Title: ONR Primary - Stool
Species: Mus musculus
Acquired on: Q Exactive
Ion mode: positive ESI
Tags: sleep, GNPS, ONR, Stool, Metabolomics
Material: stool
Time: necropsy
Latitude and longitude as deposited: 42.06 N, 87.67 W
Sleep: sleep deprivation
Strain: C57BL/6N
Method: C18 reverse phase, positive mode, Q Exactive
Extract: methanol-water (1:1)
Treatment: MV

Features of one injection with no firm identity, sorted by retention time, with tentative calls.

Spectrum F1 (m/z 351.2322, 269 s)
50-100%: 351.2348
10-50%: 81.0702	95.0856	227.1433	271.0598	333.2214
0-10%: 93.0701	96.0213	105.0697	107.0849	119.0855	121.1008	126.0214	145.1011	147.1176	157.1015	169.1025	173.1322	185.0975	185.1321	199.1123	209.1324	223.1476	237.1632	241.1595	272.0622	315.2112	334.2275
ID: Neutral losses: H2O to 333.2214, 2 H2O to 315.2112. Small ions: 95.0856 C7H11+, 93.0701 C7H9+, 81.0702 C6H9+. No formula scored well. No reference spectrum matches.

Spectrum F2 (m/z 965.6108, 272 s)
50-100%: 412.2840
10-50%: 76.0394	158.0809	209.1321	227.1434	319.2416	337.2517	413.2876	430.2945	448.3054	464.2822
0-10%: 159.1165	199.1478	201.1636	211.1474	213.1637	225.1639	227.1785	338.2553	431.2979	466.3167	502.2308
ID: Small ions: 159.1165 C12H15+, 158.0809 C7H12NO3+, 76.0394 C2H6NO2+. No formula scored well. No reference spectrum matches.

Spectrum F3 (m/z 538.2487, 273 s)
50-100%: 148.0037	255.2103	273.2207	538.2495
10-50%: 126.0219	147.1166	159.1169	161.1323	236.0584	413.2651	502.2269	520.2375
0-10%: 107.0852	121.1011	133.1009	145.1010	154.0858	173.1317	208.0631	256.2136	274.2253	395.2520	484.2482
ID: Neutral losses: H2O to 520.2375, 2 H2O to 502.2269. Small ions: 161.1323 C12H17+, 159.1169 C12H15+, 147.1166 C11H15+. No formula scored well. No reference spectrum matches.

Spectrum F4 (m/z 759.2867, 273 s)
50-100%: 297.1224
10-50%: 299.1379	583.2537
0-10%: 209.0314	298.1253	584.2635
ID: Neutral losses: C6H8O6 to 583.2537. Peaks explained: 584.2635 C35H38NO7+, 299.1379 C17H19N2O3+, 297.1224 C17H17N2O3+. C39H43N4O12+; most likely C39H42N4O12 as [M+H]+. No structure assigned. (p = 0.85)

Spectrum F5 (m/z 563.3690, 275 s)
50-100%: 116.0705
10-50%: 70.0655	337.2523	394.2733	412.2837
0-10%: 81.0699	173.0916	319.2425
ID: Peaks explained: 116.0705 C5H10NO2+, 70.0655 C4H8N+. Ion formula probably C31H51N2O7+. (p = 0.66)

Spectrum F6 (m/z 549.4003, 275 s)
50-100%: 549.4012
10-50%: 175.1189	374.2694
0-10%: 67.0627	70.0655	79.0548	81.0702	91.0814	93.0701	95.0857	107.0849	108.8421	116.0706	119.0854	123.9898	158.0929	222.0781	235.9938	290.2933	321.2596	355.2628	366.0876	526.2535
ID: Main product ions: 374.2694 C23H36NO3+, 175.1189 C6H15N4O2+, 70.0655 C4H8N+. Ion formula probably C30H53N4O5+. (p = 0.61).
Possible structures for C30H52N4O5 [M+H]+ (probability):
Arg-UDCA, CC(CCC(=O)NC(CCCNC(=N)N)C(=O)O)C1CCC2C3C(O)CC4CC(O)CCC4(C)C3CCC12C, p=0.13
other, p=0.87

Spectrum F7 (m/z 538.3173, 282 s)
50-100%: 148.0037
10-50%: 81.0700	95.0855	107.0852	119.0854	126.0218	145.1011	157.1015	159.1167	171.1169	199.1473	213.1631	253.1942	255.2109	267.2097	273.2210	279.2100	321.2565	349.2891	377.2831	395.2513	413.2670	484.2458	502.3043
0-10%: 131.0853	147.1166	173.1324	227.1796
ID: Small ions: 159.1167 C12H15+, 145.1011 C11H13+, 95.0855 C7H11+. No formula scored well. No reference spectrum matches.

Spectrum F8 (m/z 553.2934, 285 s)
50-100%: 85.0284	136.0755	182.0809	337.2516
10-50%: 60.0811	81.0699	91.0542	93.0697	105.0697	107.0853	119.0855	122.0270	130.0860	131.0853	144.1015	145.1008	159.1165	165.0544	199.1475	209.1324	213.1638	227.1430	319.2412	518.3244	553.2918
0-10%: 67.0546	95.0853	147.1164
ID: Small ions: 136.0755 C8H10NO+, 130.0860 C6H12NO2+, 85.0284 C4H5O2+. Possible markers: 136.0755 (tyrosine immonium), 85.0284 (the acylcarnitine marker). Candidate ion formulas, none certain: C28H45N2O7S+, score 0.29. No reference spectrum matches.

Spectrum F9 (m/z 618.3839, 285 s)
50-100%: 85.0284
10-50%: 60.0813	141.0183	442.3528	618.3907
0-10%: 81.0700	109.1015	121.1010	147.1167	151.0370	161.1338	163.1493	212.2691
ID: Neutral losses: C6H8O6 to 442.3528. Fragments: 442.3528 C25H48NO5+, 141.0183 C6H5O4+, 85.0284 C4H5O2+. C31H56NO11+; most likely C31H55NO11 as [M+H]+. No structure assigned. (p = 0.82)

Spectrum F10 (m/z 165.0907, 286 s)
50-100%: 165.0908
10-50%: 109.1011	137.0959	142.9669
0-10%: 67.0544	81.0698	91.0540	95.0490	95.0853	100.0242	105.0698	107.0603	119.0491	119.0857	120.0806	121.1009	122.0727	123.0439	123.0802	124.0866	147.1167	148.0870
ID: Neutral losses: CO to 137.0959, C3H6 to 123.0439, CH2O2 to 119.0857, C2H6O to 119.0491. Ion formula probably C10H13O2+. May be an in-source fragment. (p = 0.67)

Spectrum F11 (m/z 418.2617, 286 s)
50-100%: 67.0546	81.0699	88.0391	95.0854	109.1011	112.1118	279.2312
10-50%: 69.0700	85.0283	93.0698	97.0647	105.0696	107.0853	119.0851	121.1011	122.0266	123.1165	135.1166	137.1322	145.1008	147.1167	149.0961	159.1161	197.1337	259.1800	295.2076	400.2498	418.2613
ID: Assigned ions: 279.2312 C18H31O2+, 95.0854 C7H11+, 81.0699 C6H9+. C21H40NO5S+; most likely C21H39NO5S as [M+H]+. No structure assigned. (p = 0.86).
Possible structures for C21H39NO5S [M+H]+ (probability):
CCCCCC(O)C(CC=CCCCCCCCC(=O)O)SCC(N)C(=O)O (in silico), p=0.12
other, p=0.88

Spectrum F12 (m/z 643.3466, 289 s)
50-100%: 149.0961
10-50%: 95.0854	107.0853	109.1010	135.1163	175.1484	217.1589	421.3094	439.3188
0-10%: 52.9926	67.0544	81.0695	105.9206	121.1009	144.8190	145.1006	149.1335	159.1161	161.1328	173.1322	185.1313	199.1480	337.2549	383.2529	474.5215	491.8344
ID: Candidate ion formulas, none certain: C36H51O10+, score 0.69. The first would be C36H50O10 as [M+H]+. Assuming C36H51O10+: fragments: 439.3188 C29H43O3+, 175.1484 C13H19+, 149.0961 C10H13O+, 109.1010 C8H13+. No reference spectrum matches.

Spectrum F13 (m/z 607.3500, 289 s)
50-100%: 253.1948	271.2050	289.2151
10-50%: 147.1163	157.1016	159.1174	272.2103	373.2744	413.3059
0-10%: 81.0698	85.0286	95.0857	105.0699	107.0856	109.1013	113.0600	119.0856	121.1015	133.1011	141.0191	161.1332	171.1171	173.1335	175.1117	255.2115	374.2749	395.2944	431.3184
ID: Small ions: 157.1016 C12H13+, 147.1163 C11H15+, 85.0286 C4H5O2+. No formula scored well. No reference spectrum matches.

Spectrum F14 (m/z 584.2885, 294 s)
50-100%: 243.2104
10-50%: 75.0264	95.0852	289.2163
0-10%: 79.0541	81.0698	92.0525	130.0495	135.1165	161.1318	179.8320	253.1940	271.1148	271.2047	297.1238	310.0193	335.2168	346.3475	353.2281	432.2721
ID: Small ions: 161.1318 C12H17+, 135.1165 C10H15+, 95.0852 C7H11+. Candidate ion formulas, none certain: C29H46NO9S+, score 0.63. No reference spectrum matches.

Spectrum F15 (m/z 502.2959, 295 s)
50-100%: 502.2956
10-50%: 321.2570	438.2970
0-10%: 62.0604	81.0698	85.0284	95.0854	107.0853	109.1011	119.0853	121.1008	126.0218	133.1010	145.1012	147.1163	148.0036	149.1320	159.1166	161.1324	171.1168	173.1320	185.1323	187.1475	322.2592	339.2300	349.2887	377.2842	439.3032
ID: Small ions: 173.1320 C13H17+, 159.1166 C12H15+, 81.0698 C6H9+. No formula scored well. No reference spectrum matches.

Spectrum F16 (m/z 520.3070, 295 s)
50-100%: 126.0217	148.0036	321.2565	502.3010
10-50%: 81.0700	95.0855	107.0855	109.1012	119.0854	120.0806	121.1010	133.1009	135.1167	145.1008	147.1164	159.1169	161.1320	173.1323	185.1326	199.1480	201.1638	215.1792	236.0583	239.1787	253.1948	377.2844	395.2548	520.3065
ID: Fragment formulas: 321.2565 C24H33+, 236.0583 C8H14NO5S+, 126.0217 C2H8NO3S+. Ion formula probably C29H46NO5S+. (p = 0.69)

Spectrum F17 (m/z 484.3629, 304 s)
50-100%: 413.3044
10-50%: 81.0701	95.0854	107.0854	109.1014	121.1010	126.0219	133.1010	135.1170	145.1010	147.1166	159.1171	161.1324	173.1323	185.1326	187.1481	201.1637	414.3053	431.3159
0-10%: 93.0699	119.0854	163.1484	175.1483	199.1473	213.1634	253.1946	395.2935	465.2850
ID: Fragment formulas: 431.3159 C27H43O4+, 413.3044 C27H41O3+, 95.0854 C7H11+. Likely CC(CCCC(CO)C(=O)O)C1CCC2C3C(O)CC4CC(O)CCC4(C)C3CC(O)C12C or a close isomer (C27H46O6, [M+NH4]+). (p = 0.88).
Possible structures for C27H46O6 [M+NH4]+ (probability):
CC(CCC(O)C(C)C(=O)O)C1CCC2C3C(O)CC4CC(O)CCC4(C)C3CC(O)C12C, p=0.09
CC(CCCC(CO)C(=O)O)C1CCC2C3C(O)CC4CC(O)CCC4(C)C3CC(O)C12C, p=0.08
CC(CCCC(C)C1CCC2C3C(O)CC4CC(O)CC(O)C4(C)C3CC(O)C12C)C(=O)O, p=0.03
other, p=0.80

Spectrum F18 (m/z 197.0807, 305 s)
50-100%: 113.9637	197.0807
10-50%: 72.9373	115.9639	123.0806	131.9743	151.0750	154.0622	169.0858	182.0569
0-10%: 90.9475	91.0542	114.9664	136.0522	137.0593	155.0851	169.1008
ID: Neutral losses: CO to 169.0858, CH2O2 to 151.0750, C2H2O3 to 123.0806. Peaks explained: 169.0858 C9H13O3+, 151.0750 C9H11O2+, 123.0806 C8H11O+. C10H13O4+; most likely C10H12O4 as [M+H]+. No structure assigned.

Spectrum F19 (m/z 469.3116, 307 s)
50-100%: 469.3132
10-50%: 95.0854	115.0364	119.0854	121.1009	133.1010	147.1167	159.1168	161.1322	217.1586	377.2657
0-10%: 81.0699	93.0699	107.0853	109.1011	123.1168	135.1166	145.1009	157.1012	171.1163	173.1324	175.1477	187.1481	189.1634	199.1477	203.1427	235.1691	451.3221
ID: Small ions: 121.1009 C9H13+, 119.0854 C9H11+, 95.0854 C7H11+. No formula scored well. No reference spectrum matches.
